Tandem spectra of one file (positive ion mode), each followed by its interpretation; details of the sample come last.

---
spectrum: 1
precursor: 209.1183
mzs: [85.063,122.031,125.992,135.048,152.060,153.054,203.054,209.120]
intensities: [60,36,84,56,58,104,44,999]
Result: Best ion formula, uncertain: C12H17O3+. Elutes at 231 s.

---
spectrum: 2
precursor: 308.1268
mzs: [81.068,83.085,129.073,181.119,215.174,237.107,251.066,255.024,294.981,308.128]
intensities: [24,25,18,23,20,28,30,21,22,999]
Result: Ion formula C17H19NNaO3+; adduct and structure open. This ion alone may not settle the call. Elutes at 234 s.

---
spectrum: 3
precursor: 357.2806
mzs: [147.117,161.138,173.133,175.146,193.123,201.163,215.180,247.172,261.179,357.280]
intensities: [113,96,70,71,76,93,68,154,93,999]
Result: Best ion formula, uncertain: C24H37O2+. Elutes at 234 s.

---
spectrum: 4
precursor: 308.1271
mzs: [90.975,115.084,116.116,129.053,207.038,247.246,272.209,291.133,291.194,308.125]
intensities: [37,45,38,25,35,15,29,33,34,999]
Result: Ion formula C17H19NNaO3+; adduct and structure open. This ion alone may not settle the call. Elutes at 235 s.

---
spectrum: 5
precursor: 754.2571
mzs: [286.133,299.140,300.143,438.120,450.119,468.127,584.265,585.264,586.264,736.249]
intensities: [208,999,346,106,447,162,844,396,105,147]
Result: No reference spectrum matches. Formula candidates: C34H44NO18+ 0.64. The first would be C34H43NO18 as [M+H]+. Assuming C34H44NO18+: peaks explained: 736.249 C34H42NO17+, 585.264 C32H41O10+, 468.127 C24H22NO9+, 450.119 C17H24NO13+, 299.140 C22H19O+. Precursor loses H2O to 736.249. Elutes at 235 s.

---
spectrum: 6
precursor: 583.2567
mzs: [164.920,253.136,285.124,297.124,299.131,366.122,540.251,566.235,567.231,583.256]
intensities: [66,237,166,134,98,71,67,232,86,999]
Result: Best ion formula, uncertain: C33H35N4O6+. A better scan would help confirm this. Elutes at 237 s.
Peak assignments: 253.136: C16H17N2O+ | 366.122: C23H16N3O2+ | 540.251: C32H34N3O5+ (HNCO lost) | 566.235: C33H32N3O6+ (NH3 lost) | 583.256: precursor

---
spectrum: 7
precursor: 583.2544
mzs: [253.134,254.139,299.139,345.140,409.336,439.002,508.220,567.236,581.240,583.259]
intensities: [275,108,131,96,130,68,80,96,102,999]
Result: Best ion formula, uncertain: C33H35N4O6+. A better scan would help confirm this. Elutes at 238 s.
Peak assignments: 253.134: C16H17N2O+ | 299.139: C17H19N2O3+ | 345.140: C25H17N2+ | 508.220: C31H30N3O4+ (C2H5NO2 lost) | 583.259: precursor

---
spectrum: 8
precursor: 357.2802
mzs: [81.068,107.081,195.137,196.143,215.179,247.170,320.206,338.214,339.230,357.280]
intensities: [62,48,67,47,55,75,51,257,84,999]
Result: Ion formula C24H37O2+; adduct and structure open. A better scan would help confirm this. Elutes at 245 s.

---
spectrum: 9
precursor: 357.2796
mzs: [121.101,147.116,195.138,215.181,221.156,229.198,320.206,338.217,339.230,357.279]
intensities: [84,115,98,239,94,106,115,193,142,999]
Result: Best ion formula, uncertain: C24H37O2+. Elutes at 246 s.

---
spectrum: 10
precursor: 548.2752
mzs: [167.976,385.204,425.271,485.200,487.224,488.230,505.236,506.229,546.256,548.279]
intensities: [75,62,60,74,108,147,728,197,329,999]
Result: A weak lead: LPE 22:6, C27H44NO7P, [M+Na]+. This ion alone may not settle the call. Elutes at 253 s.
Peak assignments: 487.224: C25H37NaO6P+ (C2H7NO lost) | 505.236: C25H39NaO7P+ (C2H5N lost) | 506.229: C24H38NNaO7P+ (C3H6 lost) | 548.279: precursor

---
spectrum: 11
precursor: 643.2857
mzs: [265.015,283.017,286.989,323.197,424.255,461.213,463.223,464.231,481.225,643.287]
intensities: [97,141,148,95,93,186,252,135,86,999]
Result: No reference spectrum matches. Formula candidates: C33H43N2O11+ 0.13. Precursor loses C6H12O6 to 463.223. Elutes at 253 s.

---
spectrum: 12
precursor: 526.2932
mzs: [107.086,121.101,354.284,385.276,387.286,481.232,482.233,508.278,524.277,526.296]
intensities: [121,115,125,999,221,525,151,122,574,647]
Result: Likely formula C27H44NO7P ([M+H]+, ion C27H45NO7P+). Elutes at 254 s.
Peak assignments: 107.086: C8H11+ | 121.101: C9H13+ | 385.276: C25H37O3+ (C2H8NO4P lost) | 481.232: C25H38O7P+ (C2H7N lost) | 508.278: C27H43NO6P+ (H2O lost) | 526.296: precursor

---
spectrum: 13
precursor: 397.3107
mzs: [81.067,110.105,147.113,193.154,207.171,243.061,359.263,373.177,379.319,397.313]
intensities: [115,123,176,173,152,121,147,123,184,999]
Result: Best ion formula, uncertain: C27H41O2+. A better scan would help confirm this. Some main peaks are unassigned, so the spectrum may be mixed. Elutes at 257 s.

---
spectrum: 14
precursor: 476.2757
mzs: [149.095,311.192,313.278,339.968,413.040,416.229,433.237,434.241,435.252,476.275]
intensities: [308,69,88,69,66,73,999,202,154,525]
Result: A weak lead: LPE 16:0, C21H44NO7P, [M+Na]+. Elutes at 258 s.
Peak assignments: 433.237: C19H39NaO7P+ (C2H5N lost) | 476.275: precursor

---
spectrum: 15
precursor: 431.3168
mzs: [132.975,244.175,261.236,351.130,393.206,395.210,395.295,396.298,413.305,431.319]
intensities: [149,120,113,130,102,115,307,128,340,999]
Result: Best ion formula, uncertain: C27H43O4+. Elutes at 261 s.

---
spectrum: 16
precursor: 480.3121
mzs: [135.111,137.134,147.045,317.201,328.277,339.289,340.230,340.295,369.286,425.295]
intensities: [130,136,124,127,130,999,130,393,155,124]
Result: A weak lead: LPE 18:1, C23H46NO7P, [M+H]+. A better scan would help confirm this. Elutes at 262 s.
Peak assignments: 137.134: C10H17+ | 147.045: C9H7O2+ | 339.289: C21H39O3+ (C2H8NO4P lost)

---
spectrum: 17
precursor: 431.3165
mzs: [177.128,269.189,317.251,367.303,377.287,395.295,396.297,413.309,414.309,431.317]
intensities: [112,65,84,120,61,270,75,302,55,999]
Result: [M+H]+ of C27H42O4, probably CC(CCCC(C)C1CCC2C3C(O)CC4=CC(=O)CCC4(C)C3CCC12C)C(=O)O. Elutes at 263 s.
Peak assignments: 177.128: C12H17O+ | 269.189: C19H25O+ (C8H18O3 lost) | 317.251: C21H33O2+ (*C(C)C1CCC2C3C(O)CC4=CC(=O)CCC4(C)C3CCC12C) | 367.303: C26H39O+ (CH2O2 + H2O lost) | 377.287: C27H37O+ (3 H2O lost) | 395.295: C27H39O2+ (2 H2O lost) | 413.309: C27H41O3+ (H2O lost) | 431.317: precursor
Ranked candidates for C27H42O4 [M+H]+: CC(CCCC(C)C1CCC2C3C(O)CC4=CC(=O)CCC4(C)C3CCC12C)C(=O)O (0.78) | CCC1C(=O)C2C3CCC(C(C)CC(C)C(=O)O)C3(C)CCC2C2(C)CCC(=O)CC12 (0.03) | none of these (0.19)

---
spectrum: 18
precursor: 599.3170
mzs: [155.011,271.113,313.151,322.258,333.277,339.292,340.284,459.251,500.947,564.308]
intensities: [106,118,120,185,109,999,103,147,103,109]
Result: A weak lead: LPI 18:1, C27H51O12P, [M+H]+. Elutes at 266 s.
Peak assignments: 313.151: C12H25O9+ | 333.277: C22H37O2+ | 339.292: C21H39O3+

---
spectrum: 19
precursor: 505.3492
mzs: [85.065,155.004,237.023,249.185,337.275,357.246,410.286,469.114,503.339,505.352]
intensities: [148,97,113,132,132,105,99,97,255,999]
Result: Best ion formula, uncertain: C28H50NaO6+. A better scan would help confirm this. Elutes at 268 s.

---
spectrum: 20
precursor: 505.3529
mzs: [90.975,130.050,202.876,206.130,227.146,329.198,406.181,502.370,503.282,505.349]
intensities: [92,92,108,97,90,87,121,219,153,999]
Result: Best ion formula, uncertain: C28H50NaO6+. A better scan would help confirm this. Elutes at 270 s.

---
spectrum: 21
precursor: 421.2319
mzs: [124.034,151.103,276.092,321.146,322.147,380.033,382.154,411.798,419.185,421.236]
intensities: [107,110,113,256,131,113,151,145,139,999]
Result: Ion formula C18H39NaO7P+; adduct and structure open. A better scan would help confirm this. Elutes at 275 s.

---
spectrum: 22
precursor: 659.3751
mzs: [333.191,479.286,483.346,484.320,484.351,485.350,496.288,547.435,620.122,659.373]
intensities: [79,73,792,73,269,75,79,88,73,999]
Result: Best ion formula, uncertain: C35H56NaO10+. A better scan would help confirm this. Elutes at 283 s.
Peak assignments: 483.346: C29H48NaO4+ (C6H8O6 lost) | 659.373: precursor

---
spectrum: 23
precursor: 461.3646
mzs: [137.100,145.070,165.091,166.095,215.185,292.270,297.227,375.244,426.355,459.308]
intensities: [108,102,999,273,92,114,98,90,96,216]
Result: Tentatively 13'-carboxy-alpha-tocopherol, Cc1c(C)c2c(c(C)c1O)CCC(C)(CCCC(C)CCCC(C)CCCC(C)C(=O)O)O2 or a related isomer (C29H48O4, [M+H]+). Elutes at 283 s.
Peak assignments: 165.091: C10H13O2+
Ranked candidates for C29H48O4 [M+H]+: 13'-carboxy-alpha-tocopherol, Cc1c(C)c2c(c(C)c1O)CCC(C)(CCCC(C)CCCC(C)CCCC(C)C(=O)O)O2 (0.50) | none of these (0.50)

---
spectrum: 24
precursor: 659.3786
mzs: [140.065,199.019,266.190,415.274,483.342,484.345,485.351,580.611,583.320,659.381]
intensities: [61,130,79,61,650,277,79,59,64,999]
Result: Best ion formula, uncertain: C35H56NaO10+. A better scan would help confirm this. Elutes at 284 s.
Peak assignments: 415.274: C22H39O7+ | 483.342: C29H48NaO4+ (C6H8O6 lost) | 659.381: precursor

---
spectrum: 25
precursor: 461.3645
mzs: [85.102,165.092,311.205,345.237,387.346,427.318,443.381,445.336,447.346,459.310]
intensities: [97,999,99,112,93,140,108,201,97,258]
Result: Best ion formula, uncertain: C29H49O4+. Elutes at 284 s.
Peak assignments: 85.102: C6H13+ | 165.092: C10H13O2+ | 427.318: C28H43O3+ (CH6O lost) | 445.336: C28H45O4+ (CH4 lost) | 447.346: C28H47O4+ (CH2 lost)
Ranked candidates for C29H48O4 [M+H]+: 13'-carboxy-alpha-tocopherol, Cc1c(C)c2c(c(C)c1O)CCC(C)(CCCC(C)CCCC(C)CCCC(C)C(=O)O)O2 (0.22) | none of these (0.78)

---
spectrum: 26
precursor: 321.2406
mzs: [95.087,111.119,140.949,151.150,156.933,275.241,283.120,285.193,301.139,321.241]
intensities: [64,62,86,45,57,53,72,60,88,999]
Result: Best ion formula, uncertain: C20H33O3+. A better scan would help confirm this. Elutes at 286 s.

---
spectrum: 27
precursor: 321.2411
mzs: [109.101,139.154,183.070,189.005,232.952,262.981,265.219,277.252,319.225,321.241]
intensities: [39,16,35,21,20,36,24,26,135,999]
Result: Ion formula C20H33O3+; adduct and structure open. A better scan would help confirm this. Elutes at 288 s.

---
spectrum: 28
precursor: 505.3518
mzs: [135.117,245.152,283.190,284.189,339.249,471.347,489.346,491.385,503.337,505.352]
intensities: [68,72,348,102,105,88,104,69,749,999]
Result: Best ion formula, uncertain: C28H50NaO6+. A better scan would help confirm this. Elutes at 291 s.

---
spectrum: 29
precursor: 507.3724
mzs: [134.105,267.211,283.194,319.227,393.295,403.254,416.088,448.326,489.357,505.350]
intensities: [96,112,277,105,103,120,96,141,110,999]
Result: Best ion formula, uncertain: C28H52NaO6+. A better scan would help confirm this. Elutes at 293 s.

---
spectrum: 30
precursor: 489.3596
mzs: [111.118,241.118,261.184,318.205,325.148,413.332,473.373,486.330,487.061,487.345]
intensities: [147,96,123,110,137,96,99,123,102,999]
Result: Best ion formula, uncertain: C30H49O5+. A better scan would help confirm this. Elutes at 293 s.

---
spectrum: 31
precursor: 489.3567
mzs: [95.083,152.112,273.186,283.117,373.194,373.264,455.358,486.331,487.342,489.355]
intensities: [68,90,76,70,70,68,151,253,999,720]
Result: Best ion formula, uncertain: C30H49O5+. A better scan would help confirm this. Elutes at 294 s.

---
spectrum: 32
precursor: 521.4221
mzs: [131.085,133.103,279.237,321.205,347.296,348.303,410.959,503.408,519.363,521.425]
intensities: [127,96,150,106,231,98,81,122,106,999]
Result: Best ion formula, uncertain: C32H57O5+. A better scan would help confirm this. Elutes at 295 s.

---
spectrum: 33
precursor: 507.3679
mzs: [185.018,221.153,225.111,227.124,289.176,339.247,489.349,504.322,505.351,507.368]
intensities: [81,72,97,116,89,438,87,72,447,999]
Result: Best ion formula, uncertain: C28H52NaO6+. A better scan would help confirm this. Elutes at 297 s.

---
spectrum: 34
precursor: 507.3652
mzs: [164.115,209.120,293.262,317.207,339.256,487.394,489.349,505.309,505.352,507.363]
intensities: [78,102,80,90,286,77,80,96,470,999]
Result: Best ion formula, uncertain: C28H52NaO6+. A better scan would help confirm this. Elutes at 297 s.

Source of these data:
Organism: Homo sapiens
MS platform: maXis
Preparation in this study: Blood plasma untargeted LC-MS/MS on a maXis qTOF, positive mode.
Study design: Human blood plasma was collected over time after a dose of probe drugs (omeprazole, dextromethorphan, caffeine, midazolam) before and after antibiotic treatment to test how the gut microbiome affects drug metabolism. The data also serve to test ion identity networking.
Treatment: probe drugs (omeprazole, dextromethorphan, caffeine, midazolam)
Time: 120 min after dosing
Method: LC-MS/MS positive mode maXis
Material: blood plasma
Clinical group: after antibiotics
Project: INN - Drug Metabolism Blood
